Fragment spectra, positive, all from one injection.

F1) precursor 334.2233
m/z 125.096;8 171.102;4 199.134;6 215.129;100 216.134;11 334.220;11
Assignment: Ranked ion formulas (unconfirmed): C16H32NO6+ (83% of fragment height). Assuming C16H32NO6+: assigned ions: 215.129 C11H19O4+, 199.134 C11H19O3+, 171.102 C9H15O3+, 125.096 C8H13O+. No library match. Observed at 3.5 min.

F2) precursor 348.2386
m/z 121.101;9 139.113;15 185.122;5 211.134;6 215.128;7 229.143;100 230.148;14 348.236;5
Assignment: Best ion formula, uncertain: C17H34NO6+. Observed at 3.9 min.
Peak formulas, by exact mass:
- 121.101 = C9H13+
- 139.113 = C9H15O+
- 215.128 = C11H19O4+ (loss of C6H15NO2)
- 229.143 = C12H21O4+ (loss of C5H13NO2)
- 348.236 = C17H34NO6+ precursor

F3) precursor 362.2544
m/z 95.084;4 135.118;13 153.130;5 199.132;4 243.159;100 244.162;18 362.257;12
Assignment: Best ion formula, uncertain: C18H36NO6+. Another ion of the same compound would help confirm this. Observed at 4.3 min.
Peak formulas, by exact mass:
- 95.084 = C7H11+
- 135.118 = C10H15+
- 199.132 = C11H19O3+ (loss of C7H17NO3)
- 243.159 = C13H23O4+ (loss of C5H13NO2)
- 362.257 = C18H36NO6+ precursor

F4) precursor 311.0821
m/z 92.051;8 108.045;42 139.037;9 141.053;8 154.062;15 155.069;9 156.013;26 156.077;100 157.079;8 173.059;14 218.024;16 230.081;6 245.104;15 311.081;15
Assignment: [M+H]+ of C12H14N4O4S, probably Sulfadimethoxine, COc1cc(NS(=O)(=O)c2ccc(N)cc2)nc(OC)n1. Likely class: Benzene and substituted derivatives. Observed at 4.5 min.
Peak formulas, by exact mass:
- 92.051 = C6H6N+ (*c1ccc(N)cc1)
- 108.045 = C6H6NO+
- 154.062 = C6H8N3O2+ (*Nc1cc(OC)nc(OC)n1)
- 155.069 = C8H11O3+ (loss of C4H4N4OS)
- 156.013 = C6H6NO2S+ (*S(=O)(=O)c1ccc(N)cc1)
- 156.077 = C6H10N3O2+ (*Nc1cc(OC)nc(OC)n1)
- 218.024 = C6H8N3O4S+ (*S(=O)(=O)Nc1cc(OC)nc(OC)n1)
- 245.104 = C12H13N4O2+ (loss of H2O2S)
- 311.081 = C12H15N4O4S+ precursor
Ranked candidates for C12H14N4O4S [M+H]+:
- Sulfadimethoxine, COc1cc(NS(=O)(=O)c2ccc(N)cc2)nc(OC)n1, p=0.78
- sulphamoprine, COc1cc(OC)nc(NS(=O)(=O)c2ccc(N)cc2)n1, p=0.09
- Sulfadoxine, COc1ncnc(NS(=O)(=O)c2ccc(N)cc2)c1OC, p=0.05
- something else, p=0.08

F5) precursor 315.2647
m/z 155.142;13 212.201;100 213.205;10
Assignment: [M+H]+ of C17H34N2O3; best candidate, uncertain: 2-[3-(decanoylamino)propyl-dimethylazaniumyl]acetate, CCCCCCCCCC(=O)NCCC[N+](C)(C)CC(=O)[O-]. Observed at 5.2 min.
Peak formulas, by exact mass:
- 155.142 = C10H19O+ (loss of C7H16N2O2)
- 212.201 = C13H26NO+ (loss of C4H9NO2)
Ranked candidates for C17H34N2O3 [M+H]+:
- 2-[3-(decanoylamino)propyl-dimethylazaniumyl]acetate, CCCCCCCCCC(=O)NCCC[N+](C)(C)CC(=O)[O-], p=0.54
- something else, p=0.46

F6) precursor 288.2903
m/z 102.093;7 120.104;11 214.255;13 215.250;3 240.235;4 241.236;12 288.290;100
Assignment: Tentatively 2,3-dihydroxypropyl-dodecyl-dimethylazanium, CCCCCCCCCCCC[N+](C)(C)CC(O)CO or a related isomer (C17H38NO2, [M]+). Observed at 6.1 min.

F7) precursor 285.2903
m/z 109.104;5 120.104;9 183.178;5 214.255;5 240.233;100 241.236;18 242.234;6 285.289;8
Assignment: [M+H]+ of C17H36N2O; probably N-[3-(Dimethylamino)propyl]dodecanamide, CCCCCCCCCCCC(=O)NCCCN(C)C or a near isomer. Likely class: Fatty Acyls. Observed at 6.1 min.
Peak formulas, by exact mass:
- 214.255 = C14H32N+ (loss of C3H5NO)
- 240.233 = C15H30NO+ (loss of C2H7N)
- 285.289 = C17H37N2O+ precursor
Ranked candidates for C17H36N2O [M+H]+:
- N-[3-(Dimethylamino)propyl]dodecanamide, CCCCCCCCCCCC(=O)NCCCN(C)C, p=0.89
- something else, p=0.11

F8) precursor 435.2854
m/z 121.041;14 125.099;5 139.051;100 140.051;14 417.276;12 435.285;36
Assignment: C24H39N2O5+; most likely C24H38N2O5 as [M+H]+. No structure assigned. Observed at 6.2 min.
Peak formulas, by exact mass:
- 121.041 = C6H5N2O+
- 139.051 = C6H7N2O2+
- 417.276 = C24H37N2O4+ (loss of H2O)
- 435.285 = C24H39N2O5+ precursor
Ranked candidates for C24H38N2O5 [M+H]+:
- O=C(O)CCCCCCCCCCCCCCCCC(=O)Nc1ncccc1C(=O)O (in silico), p=0.11
- something else, p=0.89

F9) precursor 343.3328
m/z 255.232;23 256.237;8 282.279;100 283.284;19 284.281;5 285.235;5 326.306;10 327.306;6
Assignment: C20H43N2O2+; most likely C20H42N2O2 as [M+H]+. No structure assigned. Observed at 7.5 min.
Peak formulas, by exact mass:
- 255.232 = C16H31O2+ (loss of C4H12N2)
- 282.279 = C18H36NO+ (loss of C2H7NO)
- 326.306 = C20H40NO2+ (loss of NH3)
Ranked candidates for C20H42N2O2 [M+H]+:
- N-[2-(2-hydroxyethylamino)ethyl]hexadecanamide, CCCCCCCCCCCCCCCC(=O)NCCNCCO, p=0.30
- CCCCCCCCCCCCCCCC(=O)N(CCN)CCO (in silico), p=0.09
- something else, p=0.61

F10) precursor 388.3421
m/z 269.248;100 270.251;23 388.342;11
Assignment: C22H46NO4+; most likely C22H46NO4 as [M]+. No structure assigned. Observed at 7.5 min.
Peak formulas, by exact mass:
- 269.248 = C17H33O2+ (loss of C5H13NO2)
- 388.342 = C22H46NO4+ precursor
Ranked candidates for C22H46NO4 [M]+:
- CCCCCCCCCCCCCCC(=O)OCC[N+](C)(CCO)CCO (in silico), p=0.14
- CCCCCCCCCCCCCC(=O)OCCC[N+](C)(CCO)CCO (in silico), p=0.03
- something else, p=0.83

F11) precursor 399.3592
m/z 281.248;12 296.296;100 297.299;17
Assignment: [M+H]+ of C23H46N2O3; probably pendecamaine, CCCCCCCCCCCCCCCC(=O)NCCC[N+](C)(C)CC(=O)[O-] or a near isomer. Likely class: Carboxylic acids and derivatives. Observed at 7.6 min.
Peak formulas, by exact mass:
- 281.248 = C18H33O2+ (loss of C5H14N2O)
- 296.296 = C19H38NO+ (loss of C4H9NO2)
Ranked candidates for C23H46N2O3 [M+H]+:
- pendecamaine, CCCCCCCCCCCCCCCC(=O)NCCC[N+](C)(C)CC(=O)[O-], p=0.80
- something else, p=0.20

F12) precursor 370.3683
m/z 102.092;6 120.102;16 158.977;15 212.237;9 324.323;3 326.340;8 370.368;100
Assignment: [M]+ of C23H48NO2; probably bis(2-hydroxyethyl)-methyl-[(Z)-octadec-9-enyl]azanium, CCCCCCCCC=CCCCCCCCC[N+](C)(CCO)CCO or a near isomer. Observed at 7.9 min.
Peak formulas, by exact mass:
- 102.092 = C5H12NO+
- 120.102 = C5H14NO2+
- 212.237 = C14H30N+ (loss of C9H18O2)
- 324.323 = C21H42NO+ (loss of C2H6O)
- 326.340 = C21H44NO+ (loss of C2H4O)
- 370.368 = C23H48NO2+ precursor
Ranked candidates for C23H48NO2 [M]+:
- bis(2-hydroxyethyl)-methyl-[(Z)-octadec-9-enyl]azanium, CCCCCCCCC=CCCCCCCCC[N+](C)(CCO)CCO, p=0.72
- something else, p=0.28

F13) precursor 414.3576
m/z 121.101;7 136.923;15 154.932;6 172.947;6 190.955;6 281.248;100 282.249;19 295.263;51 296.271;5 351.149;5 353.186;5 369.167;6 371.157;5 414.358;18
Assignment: Best ion formula, uncertain: C24H48NO4+. Observed at 7.9 min.
Peak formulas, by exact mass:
- 121.101 = C9H13+
- 281.248 = C18H33O2+ (loss of C6H15NO2)
- 295.263 = C19H35O2+ (loss of C5H13NO2)
- 414.358 = C24H48NO4+ precursor
Ranked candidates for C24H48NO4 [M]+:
- 2-(3-acetyloxyheptadecanoyloxy)ethyl-trimethylazanium, CCCCCCCCCCCCCCC(CC(=O)OCC[N+](C)(C)C)OC(C)=O, p=0.13
- CCCCCCCCCCCCCC(CC(=O)OCC[N+](C)(C)C)OC(=O)CC, p=0.05
- something else, p=0.82

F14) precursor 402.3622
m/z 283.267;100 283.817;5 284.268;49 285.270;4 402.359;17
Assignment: Best ion formula, uncertain: C23H48NO4+. Much of the strong signal is not assigned to this ion. Observed at 8.0 min.

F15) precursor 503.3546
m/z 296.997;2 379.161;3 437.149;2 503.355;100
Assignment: Best ion formula, uncertain: C27H51O8+. Another ion of the same compound would help confirm this. Observed at 8.1 min.

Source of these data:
Species named by the depositors: Homo sapiens
Acquired on: maXis
Material: child mattress dust
Health: asthma
Study: Mattress Dust
